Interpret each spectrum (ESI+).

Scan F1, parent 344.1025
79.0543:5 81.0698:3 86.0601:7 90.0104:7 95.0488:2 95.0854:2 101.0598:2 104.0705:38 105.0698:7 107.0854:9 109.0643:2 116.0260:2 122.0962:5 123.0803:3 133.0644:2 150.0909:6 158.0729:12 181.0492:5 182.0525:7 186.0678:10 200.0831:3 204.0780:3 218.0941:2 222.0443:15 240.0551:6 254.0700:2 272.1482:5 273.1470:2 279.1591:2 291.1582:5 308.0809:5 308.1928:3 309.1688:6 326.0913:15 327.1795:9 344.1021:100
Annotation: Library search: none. Ranked ion formulas (unconfirmed): C11H24NO7P2+ 0.09. Losses from the precursor: H2O to 326.0913, 2 H2O to 308.0809. Small ions: 150.0909 C9H12NO+, 123.0803 C8H11O+, 122.0962 C8H12N+, 109.0643 C7H9O+, 107.0854 C8H11+, 105.0698 C8H9+, 104.0705 C4H10NO2+, 95.0854 C7H11+, 95.0488 C6H7O+, 86.0601 C4H8NO+, 81.0698 C6H9+, 79.0543 C6H7+. RT = 207 s

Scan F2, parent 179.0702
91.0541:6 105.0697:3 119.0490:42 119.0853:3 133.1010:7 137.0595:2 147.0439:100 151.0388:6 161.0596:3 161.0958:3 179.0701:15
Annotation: Tentatively Methyl 4-hydroxycinnamate, COC(=O)C=Cc1ccc(O)cc1 or a related isomer (C10H10O3, [M+H]+). RT = 209 s.
Possible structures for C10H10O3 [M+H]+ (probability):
  Methyl 4-hydroxycinnamate, COC(=O)C=Cc1ccc(O)cc1: 0.19
  Coniferyl aldehyde, COc1cc(C=CC=O)ccc1O: 0.07
  something else: 0.74
Assigned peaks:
  m/z 179.0701 precursor
  m/z 151.0388 C8H7O3+ loss of C2H4
  m/z 147.0439 C9H7O2+ loss of CH4O
  m/z 119.0490 C8H7O+ loss of C2H4O2
  m/z 91.0541 C7H7+ loss of C3H4O3

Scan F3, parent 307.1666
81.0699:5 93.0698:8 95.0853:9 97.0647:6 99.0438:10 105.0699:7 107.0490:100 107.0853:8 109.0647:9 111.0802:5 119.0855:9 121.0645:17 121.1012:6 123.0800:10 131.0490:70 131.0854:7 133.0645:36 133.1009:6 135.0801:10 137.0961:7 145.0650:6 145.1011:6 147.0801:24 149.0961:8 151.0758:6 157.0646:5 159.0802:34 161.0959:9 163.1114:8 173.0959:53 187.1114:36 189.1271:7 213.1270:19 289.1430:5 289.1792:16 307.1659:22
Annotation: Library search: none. Ranked ion formulas (unconfirmed): C14H28O5P+ 0.14. Small ions: 163.1114 C11H15O+, 149.0961 C10H13O+, 145.1011 C11H13+, 137.0961 C9H13O+, 135.0801 C9H11O+, 133.1009 C10H13+, 131.0854 C10H11+, 123.0800 C8H11O+, 121.1012 C9H13+, 121.0645 C8H9O+, 119.0855 C9H11+, 111.0802 C7H11O+, 109.0647 C7H9O+, 107.0853 C8H11+, 107.0490 C7H7O+, 105.0699 C8H9+, 99.0438 C5H7O2+, 97.0647 C6H9O+, 95.0853 C7H11+, 93.0698 C7H9+, 81.0699 C6H9+. RT = 217 s

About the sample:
Species named by the depositors: Homo sapiens
Mass spectrometer: Q Exactive
Setting: house
Extract: ethanol
Material: surface swab
Title: Homechem LCMS data
